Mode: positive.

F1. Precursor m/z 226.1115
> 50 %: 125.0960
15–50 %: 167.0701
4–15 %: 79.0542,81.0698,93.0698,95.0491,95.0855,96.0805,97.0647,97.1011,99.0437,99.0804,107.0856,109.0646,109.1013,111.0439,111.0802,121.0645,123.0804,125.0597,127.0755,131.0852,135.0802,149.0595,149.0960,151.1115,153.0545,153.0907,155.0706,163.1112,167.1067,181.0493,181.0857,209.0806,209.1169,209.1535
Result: Low-mass fragments fit 151.1115 C10H15O+, 149.0960 C10H13O+, 131.0852 C10H11+, 109.1013 C8H13+, 107.0856 C8H11+, 97.1011 C7H13+, 93.0698 C7H9+, 81.0698 C6H9+, 79.0542 C6H7+. Elutes at 104 s.

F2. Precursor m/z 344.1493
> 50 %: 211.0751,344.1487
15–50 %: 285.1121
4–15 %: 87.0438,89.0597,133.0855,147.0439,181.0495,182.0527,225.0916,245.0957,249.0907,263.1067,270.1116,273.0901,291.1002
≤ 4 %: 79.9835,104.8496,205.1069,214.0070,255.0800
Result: Best ion formula, uncertain: C19H22NO5+. Elutes at 107 s.
Peaks:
87.0438 C4H7O2+
147.0439 C9H7O2+
181.0495 C9H9O4+
211.0751 C14H11O2+
225.0916 C15H13O2+
245.0957 C18H13O+ (CH9NO4 lost)
249.0907 C17H13O2+ (C2H9NO3 lost)
263.1067 C18H15O2+ (CH7NO3 lost)
270.1116 C16H16NO3+ (C3H6O2 lost)
273.0901 C19H13O2+ (H9NO3 lost)
285.1121 C17H17O4+ (C2H5NO lost)
344.1487 C19H22NO5+ precursor

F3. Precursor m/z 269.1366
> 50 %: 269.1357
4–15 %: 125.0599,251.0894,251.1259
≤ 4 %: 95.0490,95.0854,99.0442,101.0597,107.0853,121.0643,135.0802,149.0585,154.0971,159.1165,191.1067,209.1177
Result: Best ion formula, uncertain: C12H22NaO5+. A better scan would help confirm this. Elutes at 109 s.
Peaks:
95.0490 C6H7O+
95.0854 C7H11+
99.0442 C5H7O2+
101.0597 C5H9O2+
107.0853 C8H11+
121.0643 C8H9O+
125.0599 C7H9O2+
191.1067 C12H15O2+ (H7NaO3 lost)
209.1177 C12H17O3+ (H5NaO2 lost)
251.1259 C12H20NaO4+ (H2O lost)
269.1357 C12H22NaO5+ precursor

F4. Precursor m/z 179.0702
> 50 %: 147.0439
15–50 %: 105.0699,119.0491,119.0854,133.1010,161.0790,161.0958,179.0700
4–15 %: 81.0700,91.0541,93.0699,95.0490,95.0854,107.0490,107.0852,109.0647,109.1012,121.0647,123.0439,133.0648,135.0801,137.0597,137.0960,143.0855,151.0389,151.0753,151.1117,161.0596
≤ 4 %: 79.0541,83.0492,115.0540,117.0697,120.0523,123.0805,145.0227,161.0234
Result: [M+H]+ of C10H10O3; a weak lead is Methyl 4-hydroxycinnamate, COC(=O)C=Cc1ccc(O)cc1 or something close to it. Elutes at 111 s.
Peaks:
81.0700 C6H9+ (C4H2O3 lost)
91.0541 C7H7+ (C3H4O3 lost)
93.0699 C7H9+ (C3H2O3 lost)
95.0490 C6H7O+ (C4H4O2 lost)
95.0854 C7H11+ (C3O3 lost)
105.0699 C8H9+ (C2H2O3 lost)
107.0490 C7H7O+ (C3H4O2 lost)
107.0852 C8H11+ (C2O3 lost)
109.0647 C7H9O+ (C3H2O2 lost)
119.0491 C8H7O+ (C2H4O2 lost)
121.0647 C8H9O+ (C2H2O2 lost)
123.0439 C7H7O2+ (C3H4O lost)
133.0648 C9H9O+ (CH2O2 lost)
137.0597 C8H9O2+ (C2H2O lost)
147.0439 C9H7O2+ (CH4O lost)
151.0389 C8H7O3+ (C2H4 lost)
151.0753 C9H11O2+ (CO lost)
161.0596 C10H9O2+ (H2O lost)
179.0700 C10H11O3+ precursor
Candidates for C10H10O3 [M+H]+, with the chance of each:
Methyl 4-hydroxycinnamate, COC(=O)C=Cc1ccc(O)cc1: 0.34
Coniferyl aldehyde, COc1cc(C=CC=O)ccc1O: 0.07
none of these: 0.59

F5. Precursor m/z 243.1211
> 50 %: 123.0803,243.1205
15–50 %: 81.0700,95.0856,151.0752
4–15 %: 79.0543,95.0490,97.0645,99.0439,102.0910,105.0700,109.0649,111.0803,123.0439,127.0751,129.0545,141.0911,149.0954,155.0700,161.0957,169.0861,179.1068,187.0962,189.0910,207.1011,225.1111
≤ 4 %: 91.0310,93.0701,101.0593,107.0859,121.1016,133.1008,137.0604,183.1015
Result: Tentatively Lidamidine, CNC(=N)NC(=O)Nc1c(C)cccc1C (C11H16N4O, [M+Na]+). A better scan would help confirm this. Elutes at 111 s.
Peaks:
79.0543 C6H7+
81.0700 C6H9+
93.0701 C7H9+
95.0490 C6H7O+
95.0856 C7H11+
97.0645 C6H9O+
102.0910 C5H12NO+
105.0700 C8H9+
107.0859 C8H11+
109.0649 C7H9O+
111.0803 C7H11O+
121.1016 C9H13+
123.0803 C8H11O+
155.0700 C9H10NNa+•
169.0861 C10H12NNa+•
187.0962 C8H12N4Na+ (C3H4O lost)
225.1111 C11H14N4Na+ (H2O lost)
243.1205 C11H16N4NaO+ precursor
Candidates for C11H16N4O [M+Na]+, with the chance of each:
Lidamidine, CNC(=N)NC(=O)Nc1c(C)cccc1C: 0.55
none of these: 0.45

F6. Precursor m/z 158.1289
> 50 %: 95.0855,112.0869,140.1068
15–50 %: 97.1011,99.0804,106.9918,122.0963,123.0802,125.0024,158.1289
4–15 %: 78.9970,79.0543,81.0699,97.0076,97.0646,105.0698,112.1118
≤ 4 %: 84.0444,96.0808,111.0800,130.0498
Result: Best ion formula, uncertain: C7H16N3O+. Elutes at 111 s.

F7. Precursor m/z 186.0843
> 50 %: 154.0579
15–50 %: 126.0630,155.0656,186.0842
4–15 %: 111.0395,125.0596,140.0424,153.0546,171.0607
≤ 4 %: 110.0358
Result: The ion is C9H13O4+. What was isolated is the M+1 isotope of that ion. Elutes at 112 s.

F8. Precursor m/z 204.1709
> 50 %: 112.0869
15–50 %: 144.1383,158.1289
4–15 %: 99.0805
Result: Best ion formula, uncertain: C9H22N3O2+. Elutes at 115 s.
Peaks:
99.0805 C6H11O+
112.0869 C5H10N3+ (C4H12O2 lost)
144.1383 C8H18NO+ (CH4N2O lost)
158.1289 C7H16N3O+ (C2H6O lost)
Candidates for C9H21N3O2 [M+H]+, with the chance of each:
2-(4,4-diethoxybutyl)guanidine, CCOC(CCCN=C(N)N)OCC: 0.42
none of these: 0.58

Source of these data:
Study organism: Homo sapiens
Mass spectrometer: Q Exactive
Study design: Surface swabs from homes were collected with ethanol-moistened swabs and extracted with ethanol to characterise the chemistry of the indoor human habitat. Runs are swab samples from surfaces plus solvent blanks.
Extract: ethanol
Material: surface swab
Setting: house
Dataset: Homechem LCMS data
Tags: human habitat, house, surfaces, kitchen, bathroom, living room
